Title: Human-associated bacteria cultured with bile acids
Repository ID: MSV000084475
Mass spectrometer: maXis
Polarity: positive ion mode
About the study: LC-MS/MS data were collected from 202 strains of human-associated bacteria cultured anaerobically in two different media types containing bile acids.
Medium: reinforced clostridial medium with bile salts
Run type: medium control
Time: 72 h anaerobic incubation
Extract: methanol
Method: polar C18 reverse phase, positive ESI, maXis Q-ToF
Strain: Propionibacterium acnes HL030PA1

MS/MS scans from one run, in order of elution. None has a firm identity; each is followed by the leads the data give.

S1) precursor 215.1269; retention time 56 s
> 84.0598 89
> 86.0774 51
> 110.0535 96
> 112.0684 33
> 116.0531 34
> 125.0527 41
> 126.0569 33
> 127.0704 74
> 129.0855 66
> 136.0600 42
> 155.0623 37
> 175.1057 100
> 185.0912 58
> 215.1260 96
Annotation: No confident match or formula.

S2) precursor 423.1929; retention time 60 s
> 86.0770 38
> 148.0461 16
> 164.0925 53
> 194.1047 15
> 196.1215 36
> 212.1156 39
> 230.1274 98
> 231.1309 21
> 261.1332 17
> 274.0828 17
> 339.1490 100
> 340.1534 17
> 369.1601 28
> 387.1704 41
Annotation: Neutral losses: 2 H2O to 387.1704, 3 H2O to 369.1601.

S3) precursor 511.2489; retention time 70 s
> 120.0622 12
> 127.0697 100
> 129.0878 11
> 155.0669 99
> 156.0673 14
> 187.0943 39
> 188.0981 11
> 244.1189 14
> 268.1190 13
> 325.1469 14 C9H21N6O7+
> 357.1712 37
> 425.1999 13
> 454.2236 23
> 511.2464 21 C22H35N6O8+ (precursor)
Annotation: Likely formula C22H34N6O8 ([M+H]+, ion C22H35N6O8+). Likely class: Polypeptides. This scan alone may not settle the call.
Ranked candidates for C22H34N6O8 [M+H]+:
CC(NC(=O)C1CCCN1C(=O)CNC(=O)C1CC(O)CN1C(=O)C1CCCN1C(=O)CN)C(=O)O 0.45
none of these 0.55

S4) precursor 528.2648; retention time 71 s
> 110.0544 46
> 194.1040 26 C8H12N5O+
> 221.1294 23 C12H17N2O2+
> 230.1289 93 C13H16N3O+
> 234.1141 100 C16H14N2+•
> 235.1108 27 C17H15O+
> 244.1551 30
> 248.1364 23
> 251.1391 24 C13H19N2O3+
> 253.1176 33 C12H17N2O4+
> 341.2094 28
> 349.1801 31 C21H23N3O2+•
> 359.1646 25
> 444.2161 23
Annotation: Tentative composition C23H38N5O9+. This scan alone may not settle the call.
Ranked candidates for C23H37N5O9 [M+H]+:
CC(C)CC(NCC(=O)C(O)C(O)C(O)CO)C(=O)NC(Cc1cnc[nH]1)C(=O)N1CCCC1C(=O)O (in silico) 0.11
none of these 0.89

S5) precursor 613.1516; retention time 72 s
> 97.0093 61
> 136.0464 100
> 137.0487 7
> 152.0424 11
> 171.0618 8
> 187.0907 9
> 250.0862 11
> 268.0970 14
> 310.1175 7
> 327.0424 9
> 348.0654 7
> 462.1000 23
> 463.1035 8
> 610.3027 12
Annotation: Tentative composition C20H26N10O11P+. This scan alone may not settle the call.
Ranked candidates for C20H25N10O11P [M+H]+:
Nc1nc2c(ncn2C2OC(COP(=O)(O)OC3C(CO)OC(n4cnc5c(N)ncnc54)C3O)C(O)C2O)c(=O)[nH]1 0.13
Nc1nc2c(ncn2C2OC(CO)C(O)C2OP(=O)(O)OCC2OC(n3cnc4c(N)ncnc43)C(O)C2O)c(=O)[nH]1 0.09
Nc1nc2c(ncn2C2OC(CO)C(OP(=O)(O)OCC3OC(n4cnc5c(N)ncnc54)C(O)C3O)C2O)c(=O)[nH]1 0.05
COC1OC(n2cnc3c(=O)[nH]c(N)nc32)C(O)C1OP(=O)(O)OCC1OC(n2cnc3c(N)ncnc32)C(O)C1O 0.03
none of these 0.70

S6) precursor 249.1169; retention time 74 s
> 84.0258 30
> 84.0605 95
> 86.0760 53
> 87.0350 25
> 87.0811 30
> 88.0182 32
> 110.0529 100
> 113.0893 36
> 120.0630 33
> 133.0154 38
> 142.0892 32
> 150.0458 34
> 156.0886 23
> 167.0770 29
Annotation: Fragments with one fitting formula: 87.0811 C5H11O+.

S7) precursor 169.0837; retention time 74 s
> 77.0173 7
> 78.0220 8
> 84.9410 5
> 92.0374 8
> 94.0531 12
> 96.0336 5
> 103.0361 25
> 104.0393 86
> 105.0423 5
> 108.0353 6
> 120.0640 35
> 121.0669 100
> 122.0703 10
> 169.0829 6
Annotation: Tentative composition C5H9N6O+. This ion alone may not settle the call. Some main peaks are unassigned, so the spectrum may be mixed.

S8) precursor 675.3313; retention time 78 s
> 127.0718 5
> 129.0821 4
> 241.1175 13 C11H17N2O4+
> 286.1407 4
> 310.1244 5
> 382.2101 5
> 500.2740 4
> 546.2839 5
> 547.2930 4 C19H43N6O12+
> 589.2622 9
> 590.2689 4 C24H40N5O12+ (loss of C3H7N3)
> 619.2766 6
> 658.2981 9
> 675.3301 100 C27H47N8O12+ (precursor)
Annotation: Likely formula C27H46N8O12 ([M+H]+, ion C27H47N8O12+). This scan alone may not settle the call.
Ranked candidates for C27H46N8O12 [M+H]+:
CC(C)CC(NC(=O)C(CCC(=O)O)NC(=O)C(N)CCCN=C(N)N)C(=O)NC(CCC(=O)O)C(=O)NC(CCC(=O)O)C(=O)O 0.13
CCC(C)C(NC(=O)C(CCC(=O)O)NC(=O)C(N)CCCNC(=N)N)C(=O)NC(CCC(=O)O)C(=O)NC(CCC(=O)O)C(=O)O (in silico) 0.04
none of these 0.83

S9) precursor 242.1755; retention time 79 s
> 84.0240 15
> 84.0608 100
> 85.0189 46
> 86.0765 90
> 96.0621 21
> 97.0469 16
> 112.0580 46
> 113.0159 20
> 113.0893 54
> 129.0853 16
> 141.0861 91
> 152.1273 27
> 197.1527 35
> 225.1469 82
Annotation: Tentative composition C13H24NO3+. Some main peaks are unassigned, so the spectrum may be mixed.

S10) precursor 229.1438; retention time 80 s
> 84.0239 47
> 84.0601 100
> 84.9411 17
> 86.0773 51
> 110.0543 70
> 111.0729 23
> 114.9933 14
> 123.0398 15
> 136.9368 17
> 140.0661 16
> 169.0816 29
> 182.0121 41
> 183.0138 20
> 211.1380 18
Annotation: Tentative composition C12H21O4+. The call may need more than this one scan. Some main peaks are unassigned, so the spectrum may be mixed.

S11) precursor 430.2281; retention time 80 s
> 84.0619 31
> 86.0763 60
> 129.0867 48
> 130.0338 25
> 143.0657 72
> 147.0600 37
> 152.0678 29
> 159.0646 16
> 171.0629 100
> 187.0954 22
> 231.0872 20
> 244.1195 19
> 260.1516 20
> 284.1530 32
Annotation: Ion formula C18H32N5O7+; adduct and structure open. This scan alone may not settle the call.

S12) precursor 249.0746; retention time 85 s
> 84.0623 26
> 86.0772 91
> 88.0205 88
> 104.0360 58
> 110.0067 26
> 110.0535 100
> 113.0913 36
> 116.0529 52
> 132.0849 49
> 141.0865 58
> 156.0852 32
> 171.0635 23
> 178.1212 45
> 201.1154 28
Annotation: Not annotated.

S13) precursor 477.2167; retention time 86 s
> 84.0248 14
> 86.0764 14
> 102.0369 16
> 118.0702 48
> 129.0850 14
> 140.0558 20 C3H10NO5+
> 158.0648 18
> 183.0988 53
> 185.0800 38 C9H13O4+
> 203.0901 100
> 209.1229 15
> 229.1055 58 C9H15N3O4+•
> 230.1090 20
> 231.0887 49
Annotation: Tentative composition C19H33N4O10+. This scan alone may not settle the call.
Ranked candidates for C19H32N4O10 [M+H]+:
CC(C)C(NC(=O)C(CCC(=O)O)NC(=O)C(CCC(=O)O)NC(=O)C(N)C(C)O)C(=O)O (in silico) 0.10
none of these 0.90

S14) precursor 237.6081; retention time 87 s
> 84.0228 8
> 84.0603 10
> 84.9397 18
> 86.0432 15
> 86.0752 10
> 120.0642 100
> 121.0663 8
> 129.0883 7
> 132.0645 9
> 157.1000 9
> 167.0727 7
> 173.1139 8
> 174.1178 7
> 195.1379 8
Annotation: No confident match or formula.

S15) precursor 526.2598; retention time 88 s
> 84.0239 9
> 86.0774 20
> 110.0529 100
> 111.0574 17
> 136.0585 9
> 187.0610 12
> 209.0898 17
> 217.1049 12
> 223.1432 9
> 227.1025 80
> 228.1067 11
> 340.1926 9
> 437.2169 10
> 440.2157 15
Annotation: Tentative composition C22H36N7O8+. This scan alone may not settle the call.

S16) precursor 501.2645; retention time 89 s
> 86.0768 35
> 87.0361 10
> 157.1189 78
> 184.0924 8 C4H14N3O5+
> 185.1161 32
> 195.0604 11 C5H11N2O6+
> 203.0896 100
> 204.0939 13
> 241.0706 26
> 282.1362 11
> 283.0845 38
> 299.1605 14 C14H23N2O5+
> 300.1139 11 C7H18N5O8+
> 307.1178 9 C16H19O6+
Annotation: Tentative composition C21H37N6O8+. This scan alone may not settle the call.
Ranked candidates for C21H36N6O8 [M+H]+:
CC(C)CC(NC(=O)C(C)N)C(=O)NC(CC(N)=O)C(=O)NC(CO)C(=O)N1CCCC1C(=O)O 0.10
CCC(C)C(N)C(=O)NC(C)C(=O)NCC(=O)NCC(=O)N1CCCC1C(=O)NC(CO)C(=O)O 0.06
none of these 0.84

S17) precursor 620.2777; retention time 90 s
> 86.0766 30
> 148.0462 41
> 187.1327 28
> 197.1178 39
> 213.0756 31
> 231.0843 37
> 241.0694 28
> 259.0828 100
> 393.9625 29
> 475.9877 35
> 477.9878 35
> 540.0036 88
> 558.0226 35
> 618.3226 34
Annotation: Ion formula C25H42N5O13+; adduct and structure open. This scan alone may not settle the call.

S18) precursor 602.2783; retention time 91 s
> 86.0405 27
> 86.0761 24
> 143.0637 35
> 147.0604 40
> 171.0637 97 C6H9N3O3+•
> 256.1571 43
> 260.1490 24
> 284.1479 35
> 343.1179 44
> 344.1228 19
> 413.2038 21
> 430.2247 100 C13H32N7O9+
> 431.2270 27
> 456.2043 21 C14H30N7O10+
Annotation: Likely formula C24H39N7O11 ([M+H]+, ion C24H40N7O11+). This scan alone may not settle the call.

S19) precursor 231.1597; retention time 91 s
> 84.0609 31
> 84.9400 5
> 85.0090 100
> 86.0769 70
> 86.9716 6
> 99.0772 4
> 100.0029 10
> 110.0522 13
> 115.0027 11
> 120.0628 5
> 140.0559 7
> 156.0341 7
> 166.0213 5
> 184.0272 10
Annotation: No annotation.

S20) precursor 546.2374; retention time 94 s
> 129.0863 17
> 157.0841 40
> 171.0641 26 C6H9N3O3+•
> 185.0811 40
> 187.0930 24
> 189.0729 19
> 221.0896 19
> 235.0843 45
> 265.1604 17
> 286.1342 18
> 302.1497 16 C16H20N3O3+
> 313.1134 17
> 332.1381 100 C17H20N2O5+•
> 340.1414 22 C19H20N2O4+•
Annotation: Tentative composition C22H36N5O11+. This scan alone may not settle the call.

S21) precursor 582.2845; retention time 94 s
> 129.0877 40
> 142.0344 29 C2H8NO6+
> 187.0947 51
> 226.1092 24 C12H12N5+
> 244.1249 24 C5H18N5O6+
> 268.1172 25 C13H18NO5+
> 293.1043 23
> 323.1117 22
> 357.1717 48
> 362.7981 20
> 396.1902 28 C22H26N3O4+
> 422.2050 27
> 454.2268 100
> 582.2906 35 C25H40N7O9+ (precursor)
Annotation: Tentative composition C25H40N7O9+. This scan alone may not settle the call.

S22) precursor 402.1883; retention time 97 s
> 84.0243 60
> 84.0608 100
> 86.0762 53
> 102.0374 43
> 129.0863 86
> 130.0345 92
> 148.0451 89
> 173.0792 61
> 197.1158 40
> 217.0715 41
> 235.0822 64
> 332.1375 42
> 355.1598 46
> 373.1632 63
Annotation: No confident match or formula.

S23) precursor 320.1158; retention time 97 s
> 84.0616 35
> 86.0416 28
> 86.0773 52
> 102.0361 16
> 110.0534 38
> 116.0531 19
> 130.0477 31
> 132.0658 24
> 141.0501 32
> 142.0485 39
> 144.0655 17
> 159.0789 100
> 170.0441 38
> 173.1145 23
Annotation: Fragments with one fitting formula: 144.0655 C6H10NO3+, 132.0658 C5H10NO3+.

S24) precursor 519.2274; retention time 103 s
> 84.0246 36
> 86.0765 44
> 102.0363 35
> 129.0502 15
> 130.0334 23
> 148.0438 22
> 197.1168 49 C11H17O3+
> 215.1277 100 C11H19O4+
> 216.1288 8
> 225.1115 16 C12H17O4+
> 241.0693 27
> 243.1240 19
> 259.0815 47
> 277.0892 10 C6H17N2O10+
Annotation: Likely formula C21H34N4O11 ([M+H]+, ion C21H35N4O11+). This scan alone may not settle the call.
Ranked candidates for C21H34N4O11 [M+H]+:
CC(C)CC(NC(=O)C(N)CCC(=O)O)C(=O)NC(CCC(=O)O)C(=O)NC(CCC(=O)O)C(=O)O (in silico) 0.11
none of these 0.89

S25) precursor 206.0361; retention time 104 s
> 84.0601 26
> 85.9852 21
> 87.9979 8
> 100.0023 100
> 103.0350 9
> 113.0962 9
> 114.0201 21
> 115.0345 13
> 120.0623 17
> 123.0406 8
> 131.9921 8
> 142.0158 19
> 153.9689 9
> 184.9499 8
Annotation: No confident match or formula.

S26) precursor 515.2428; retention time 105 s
> 84.0232 36
> 86.0767 37
> 102.0365 28
> 127.0694 18
> 130.0355 21
> 148.0431 17
> 186.1114 27
> 197.1172 34 C11H17O3+
> 215.1272 100 C11H19O4+
> 225.1126 15
> 241.0705 34
> 243.1248 13 C13H15N4O+
> 259.0826 82
> 302.1284 42
Annotation: Tentative composition C21H35N6O9+. This scan alone may not settle the call.

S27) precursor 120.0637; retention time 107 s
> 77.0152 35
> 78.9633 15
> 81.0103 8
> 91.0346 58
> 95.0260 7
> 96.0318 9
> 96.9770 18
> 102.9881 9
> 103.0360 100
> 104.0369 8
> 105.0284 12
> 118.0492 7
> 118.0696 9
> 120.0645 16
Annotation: Neutral losses: NH3 to 103.0360. Fragments with one fitting formula: 118.0492 C4H8NO3+.

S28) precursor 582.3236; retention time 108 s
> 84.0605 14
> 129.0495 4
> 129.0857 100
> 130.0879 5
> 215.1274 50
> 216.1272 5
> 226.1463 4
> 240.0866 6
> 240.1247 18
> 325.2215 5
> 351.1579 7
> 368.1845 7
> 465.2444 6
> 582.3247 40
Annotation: Tentative composition C26H44N7O8+. This scan alone may not settle the call.

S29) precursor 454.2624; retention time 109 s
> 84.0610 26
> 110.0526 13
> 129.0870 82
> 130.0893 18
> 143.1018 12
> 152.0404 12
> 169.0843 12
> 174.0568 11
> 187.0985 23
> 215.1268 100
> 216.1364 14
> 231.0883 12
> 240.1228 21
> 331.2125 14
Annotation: Unassigned.
